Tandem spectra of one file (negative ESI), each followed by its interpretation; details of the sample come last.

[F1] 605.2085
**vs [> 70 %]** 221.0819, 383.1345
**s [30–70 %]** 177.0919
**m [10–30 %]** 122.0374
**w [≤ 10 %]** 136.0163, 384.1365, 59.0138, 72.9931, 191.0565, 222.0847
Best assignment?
Best ion formula, uncertain: C26H37O16-. Estimated probability 0.81. CE 27.5.
Assigned peaks: 383.1345 C18H23O9- | 221.0819 C12H13O4- | 177.0919 C11H13O2- | 122.0374 C7H6O2-•

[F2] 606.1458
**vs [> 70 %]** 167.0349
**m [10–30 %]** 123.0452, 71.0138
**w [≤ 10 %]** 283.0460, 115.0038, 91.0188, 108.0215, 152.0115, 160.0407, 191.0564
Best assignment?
Ranked ion formulas (unconfirmed): C27H28NO15- 0.86. Top candidate: [M-H]- of C27H29NO15. Under C27H28NO15-: fragment formulas: 283.0460 C12H11O8-, 167.0349 C8H7O4-, 123.0452 C7H7O2-, 115.0038 C4H3O4-, 71.0138 C3H3O2-. CE 27.5.

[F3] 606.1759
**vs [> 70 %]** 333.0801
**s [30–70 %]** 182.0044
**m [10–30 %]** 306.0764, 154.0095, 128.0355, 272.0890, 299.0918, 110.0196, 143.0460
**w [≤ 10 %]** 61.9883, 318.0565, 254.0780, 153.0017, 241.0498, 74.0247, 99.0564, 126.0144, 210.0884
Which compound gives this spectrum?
Ion C27H32N3O11S-, likely [M-H]- of C27H33N3O11S; structure open. Likely class: Carboxylic acids and derivatives. Estimated probability 0.79. CE 27.5.
Assigned peaks: 333.0801 C17H17O5S- | 272.0890 C10H14N3O6- | 254.0780 C10H12N3O5- | 182.0044 C8H6O3S-• | 154.0095 C7H6O2S-• | 153.0017 C7H5O2S- | 143.0460 C5H7N2O3- | 128.0355 C5H6NO3- | 110.0196 C6H6S-•

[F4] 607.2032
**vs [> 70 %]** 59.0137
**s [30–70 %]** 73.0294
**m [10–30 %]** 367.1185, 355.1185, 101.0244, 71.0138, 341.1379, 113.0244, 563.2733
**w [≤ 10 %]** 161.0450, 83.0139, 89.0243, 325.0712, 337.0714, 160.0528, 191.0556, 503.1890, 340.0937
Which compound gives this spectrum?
Ion C29H35O14-, likely [M+CH3COO]- of C27H32O12; structure open. Estimated probability 0.72. CE 27.5.
Chance of each structure for C27H32O12 [M+CH3COO]-: COc1cc(C2Oc3c(OC)cc(C=CC=O)cc3C2COC2OC(CO)C(O)C(O)C2O)cc(OC)c1O: 0.15 | not listed: 0.85
Assigned peaks: 367.1185 C21H19O6- | 355.1185 C20H19O6- | 337.0714 C19H13O6- | 325.0712 C18H13O6- | 191.0556 C7H11O6- | 161.0450 C6H9O5- | 113.0244 C5H5O3- | 101.0244 C4H5O3- | 89.0243 C3H5O3- | 83.0139 C4H3O2- | 73.0294 C3H5O2- | 71.0138 C3H3O2- | 59.0137 C2H3O2-

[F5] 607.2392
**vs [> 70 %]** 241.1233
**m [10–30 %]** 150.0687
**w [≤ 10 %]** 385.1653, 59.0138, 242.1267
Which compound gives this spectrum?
Best ion formula, uncertain: C30H39O13-. Estimated probability 0.84. CE 27.5.
Assigned peaks: 385.1653 C22H25O6- | 241.1233 C16H17O2- | 150.0687 C9H10O2-•

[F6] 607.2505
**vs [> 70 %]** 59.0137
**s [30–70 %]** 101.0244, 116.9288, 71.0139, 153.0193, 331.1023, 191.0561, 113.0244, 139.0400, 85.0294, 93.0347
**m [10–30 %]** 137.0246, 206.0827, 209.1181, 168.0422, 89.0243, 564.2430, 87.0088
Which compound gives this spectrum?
Low-mass fragments fit 139.0400 C7H7O3-, 113.0244 C5H5O3-, 101.0244 C4H5O3-, 93.0347 C6H5O-, 89.0243 C3H5O3-, 87.0088 C3H3O3-, 85.0294 C4H5O2-, 71.0139 C3H3O2-, 59.0137 C2H3O2-. Possible markers: 113.0244 (hexuronic acid or hexose fragment), 93.0347 (phenolate), 89.0243 (lactate). CE 27.5.

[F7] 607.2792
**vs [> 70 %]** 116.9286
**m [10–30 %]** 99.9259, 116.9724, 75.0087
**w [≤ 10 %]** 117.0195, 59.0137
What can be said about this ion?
Low-mass fragments fit 117.0195 C4H5O4-, 75.0087 C2H3O3-. CE 27.5.

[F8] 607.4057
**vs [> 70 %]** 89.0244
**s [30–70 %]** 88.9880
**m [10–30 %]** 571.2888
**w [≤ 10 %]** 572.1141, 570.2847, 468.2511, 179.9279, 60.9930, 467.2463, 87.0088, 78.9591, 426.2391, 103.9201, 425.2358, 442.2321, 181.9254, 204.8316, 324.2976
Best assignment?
Ranked ion formulas (unconfirmed): C31H59O11- 0.35. Low-mass fragments fit 89.0244 C3H5O3-. Possible markers: 89.0244 (lactate). CE 27.5.

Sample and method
Study organism: Stemona japonica
MS platform: Q Exactive
Dataset: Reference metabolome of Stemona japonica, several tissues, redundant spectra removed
